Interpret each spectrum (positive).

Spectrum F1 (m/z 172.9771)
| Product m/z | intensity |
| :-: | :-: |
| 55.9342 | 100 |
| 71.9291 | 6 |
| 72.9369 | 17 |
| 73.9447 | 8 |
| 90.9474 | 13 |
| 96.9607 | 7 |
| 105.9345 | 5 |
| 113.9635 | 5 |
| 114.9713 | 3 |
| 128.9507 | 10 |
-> Reads as inorganic or metal-containing ion. (p = 0.80). tR 6.6 min.

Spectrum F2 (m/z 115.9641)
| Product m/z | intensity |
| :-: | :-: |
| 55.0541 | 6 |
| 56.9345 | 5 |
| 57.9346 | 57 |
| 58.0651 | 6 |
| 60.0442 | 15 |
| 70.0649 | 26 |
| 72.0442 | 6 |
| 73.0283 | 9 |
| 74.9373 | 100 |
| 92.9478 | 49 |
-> Reads as nickel adduct ion (NiC2H4NO+). (p = 0.86). tR 6.6 min.

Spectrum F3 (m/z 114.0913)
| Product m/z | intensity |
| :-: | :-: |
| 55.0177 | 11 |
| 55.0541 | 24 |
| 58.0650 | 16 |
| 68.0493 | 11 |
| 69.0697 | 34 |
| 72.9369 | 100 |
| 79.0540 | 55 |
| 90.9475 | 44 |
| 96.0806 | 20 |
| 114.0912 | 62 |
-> C6H12NO+; most likely C6H11NO as [M+H]+. No structure assigned. (p = 0.79). tR 6.6 min.
Annotated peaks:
- m/z 55.0177 C3H3O+ loss of C3H9N
- m/z 55.0541 C4H7+ loss of C2H5NO
- m/z 58.0650 C3H8N+ loss of C3H4O
- m/z 68.0493 C4H6N+ loss of C2H6O
- m/z 69.0697 C5H9+ loss of CH3NO
- m/z 79.0540 C6H7+ loss of H2O + NH3
- m/z 96.0806 C6H10N+ loss of H2O
- m/z 114.0912 C6H12NO+ precursor
Ranked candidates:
- Caprolactam, OC1=NCCCCC1 as [M+H]+ (12%)
- Aminocaproic acid, NCCCCCC(=O)O as [M+H-H2O]+ (4%)
- Leucine, CC(C)CC(N)C(=O)O as [M+H-H2O]+ (4%)
- 3-iminohexan-2-one, CCCC(=N)C(C)=O as [M+H]+ (3%)
- not listed (77%)

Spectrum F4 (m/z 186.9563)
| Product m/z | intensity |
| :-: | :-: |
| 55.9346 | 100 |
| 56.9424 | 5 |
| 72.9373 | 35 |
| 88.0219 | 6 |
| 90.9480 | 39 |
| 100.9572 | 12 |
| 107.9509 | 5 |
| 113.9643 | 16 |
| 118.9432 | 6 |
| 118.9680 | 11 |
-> Reads as inorganic or metal-containing ion. (p = 0.80). tR 6.6 min.

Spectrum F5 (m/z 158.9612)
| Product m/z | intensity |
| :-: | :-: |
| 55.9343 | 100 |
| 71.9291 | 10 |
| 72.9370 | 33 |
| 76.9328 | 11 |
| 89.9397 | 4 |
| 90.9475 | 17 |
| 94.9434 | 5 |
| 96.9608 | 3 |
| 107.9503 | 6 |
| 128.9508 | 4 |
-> Reads as inorganic or metal-containing ion. (p = 0.80). tR 6.6 min.

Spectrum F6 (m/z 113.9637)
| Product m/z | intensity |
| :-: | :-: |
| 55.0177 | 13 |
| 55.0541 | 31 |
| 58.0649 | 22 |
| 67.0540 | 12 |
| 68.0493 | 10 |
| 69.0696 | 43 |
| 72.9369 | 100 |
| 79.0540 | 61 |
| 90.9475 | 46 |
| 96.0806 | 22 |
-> Reads as iron adduct ion (FeC2H4NO+). A better scan would help confirm this. (p = 0.95). tR 6.6 min.

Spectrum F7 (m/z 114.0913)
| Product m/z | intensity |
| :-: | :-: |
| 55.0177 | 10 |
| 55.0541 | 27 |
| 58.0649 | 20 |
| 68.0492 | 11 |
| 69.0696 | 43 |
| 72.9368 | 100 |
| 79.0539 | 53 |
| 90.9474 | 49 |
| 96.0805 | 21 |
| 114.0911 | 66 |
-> C6H12NO+; most likely C6H11NO as [M+H]+. No structure assigned. (p = 0.79). tR 6.6 min.
Annotated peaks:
- m/z 55.0177 C3H3O+ loss of C3H9N
- m/z 55.0541 C4H7+ loss of C2H5NO
- m/z 58.0649 C3H8N+ loss of C3H4O
- m/z 68.0492 C4H6N+ loss of C2H6O
- m/z 69.0696 C5H9+ loss of CH3NO
- m/z 79.0539 C6H7+ loss of H2O + NH3
- m/z 96.0805 C6H10N+ loss of H2O
- m/z 114.0911 C6H12NO+ precursor
Ranked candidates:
- Caprolactam, OC1=NCCCCC1 as [M+H]+ (12%)
- Aminocaproic acid, NCCCCCC(=O)O as [M+H-H2O]+ (4%)
- Leucine, CC(C)CC(N)C(=O)O as [M+H-H2O]+ (4%)
- 3-iminohexan-2-one, CCCC(=N)C(C)=O as [M+H]+ (3%)
- not listed (77%)

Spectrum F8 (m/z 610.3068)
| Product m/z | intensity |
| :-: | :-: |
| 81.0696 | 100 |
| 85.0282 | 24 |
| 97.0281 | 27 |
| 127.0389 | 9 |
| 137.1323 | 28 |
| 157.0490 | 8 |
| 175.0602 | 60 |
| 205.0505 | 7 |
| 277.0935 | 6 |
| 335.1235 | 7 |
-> Low-mass fragments fit 137.1323 C10H17+, 127.0389 C6H7O3+, 97.0281 C5H5O2+, 85.0282 C4H5O2+, 81.0696 C6H9+. Formula: undetermined. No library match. tR 6.7 min.

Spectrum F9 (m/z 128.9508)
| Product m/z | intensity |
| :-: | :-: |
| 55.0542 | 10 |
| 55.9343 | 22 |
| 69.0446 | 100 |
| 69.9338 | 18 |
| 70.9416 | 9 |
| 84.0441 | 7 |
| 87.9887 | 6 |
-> Ion formula probably C2H3Cl2O2+. The call may need more than this one scan. Some main peaks are unassigned, so the spectrum may be mixed. tR 6.7 min.

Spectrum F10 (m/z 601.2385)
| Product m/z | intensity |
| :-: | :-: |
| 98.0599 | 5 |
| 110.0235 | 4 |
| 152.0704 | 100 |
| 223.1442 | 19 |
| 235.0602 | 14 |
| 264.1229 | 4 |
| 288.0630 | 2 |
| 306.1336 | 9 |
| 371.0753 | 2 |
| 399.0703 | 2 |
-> Low-mass fragments fit 152.0704 C8H10NO2+. Formula candidates: C30H37N2O11+ (score 0.26, explains 100%). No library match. tR 6.7 min.

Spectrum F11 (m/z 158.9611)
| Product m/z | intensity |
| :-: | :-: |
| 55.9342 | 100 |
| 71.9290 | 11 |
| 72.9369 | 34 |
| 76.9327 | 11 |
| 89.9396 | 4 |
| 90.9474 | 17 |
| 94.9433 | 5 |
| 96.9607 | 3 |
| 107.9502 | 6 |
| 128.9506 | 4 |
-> Reads as inorganic or metal-containing ion. (p = 0.80). tR 6.7 min.

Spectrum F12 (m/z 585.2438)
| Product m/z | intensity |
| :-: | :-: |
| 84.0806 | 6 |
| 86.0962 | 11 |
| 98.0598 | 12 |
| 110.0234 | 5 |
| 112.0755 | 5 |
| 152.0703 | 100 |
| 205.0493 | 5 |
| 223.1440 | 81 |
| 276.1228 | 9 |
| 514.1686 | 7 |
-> Low-mass fragments fit 152.0703 C8H10NO2+, 98.0598 C5H8NO+, 86.0962 C5H12N+, 84.0806 C5H10N+. Formula candidates: C30H37N2O10+ (score 0.29, explains 96%). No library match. tR 6.7 min.

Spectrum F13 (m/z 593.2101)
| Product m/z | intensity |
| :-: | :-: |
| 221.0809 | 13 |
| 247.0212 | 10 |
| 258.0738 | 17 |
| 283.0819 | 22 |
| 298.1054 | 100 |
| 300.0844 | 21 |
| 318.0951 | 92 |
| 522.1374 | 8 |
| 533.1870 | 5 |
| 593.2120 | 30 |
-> C29H34N2NaO10+; most likely C29H34N2O10 as [M+Na]+. No structure assigned. Likely class: Benzodioxoles. Another ion of the same compound would help confirm this. (p = 0.80). tR 6.7 min.
Annotated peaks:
- m/z 221.0809 C12H13O4+
- m/z 247.0212 C10H8NaO6+
- m/z 258.0738 C12H13NNaO4+
- m/z 283.0819 C14H14NNaO4+•
- m/z 298.1054 C15H17NNaO4+
- m/z 300.0844 C14H15NNaO5+
- m/z 318.0951 C14H17NNaO6+
- m/z 522.1374 C25H25NNaO10+ loss of C4H9N
- m/z 533.1870 C27H30N2NaO8+ loss of C2H4O2
- m/z 593.2120 C29H34N2NaO10+ precursor

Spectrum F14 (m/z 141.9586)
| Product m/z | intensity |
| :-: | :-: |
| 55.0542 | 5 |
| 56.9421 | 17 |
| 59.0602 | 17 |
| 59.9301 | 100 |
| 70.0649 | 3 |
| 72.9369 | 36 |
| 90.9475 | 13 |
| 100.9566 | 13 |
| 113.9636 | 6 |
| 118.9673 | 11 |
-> Reads as inorganic or metal-containing ion. (p = 0.80). tR 6.7 min.

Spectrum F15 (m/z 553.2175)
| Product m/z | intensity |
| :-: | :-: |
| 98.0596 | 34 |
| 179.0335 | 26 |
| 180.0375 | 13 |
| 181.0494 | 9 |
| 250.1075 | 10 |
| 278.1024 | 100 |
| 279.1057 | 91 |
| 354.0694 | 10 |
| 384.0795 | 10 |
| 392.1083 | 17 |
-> Ion formula probably C29H33N2O9+. Another ion of the same compound would help confirm this. (p = 0.88). tR 6.7 min.
Annotated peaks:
- m/z 98.0596 C5H8NO+
- m/z 179.0335 C9H7O4+
- m/z 181.0494 C9H9O4+
- m/z 250.1075 C13H16NO4+
- m/z 278.1024 C14H16NO5+
- m/z 392.1083 C19H20O9+•

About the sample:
Species: Piper
MS platform: Orbitrap ID-X
Preparation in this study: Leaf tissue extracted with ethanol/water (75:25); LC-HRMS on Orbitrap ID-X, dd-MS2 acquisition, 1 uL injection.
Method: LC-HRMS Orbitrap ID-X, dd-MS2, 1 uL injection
Extract: ethanol/water 75:25
Material: leaf
Data set: Piper Plants LC-HRMS Screening
Keywords: Piper, Plants, DDA Acquisition, Alkaloids
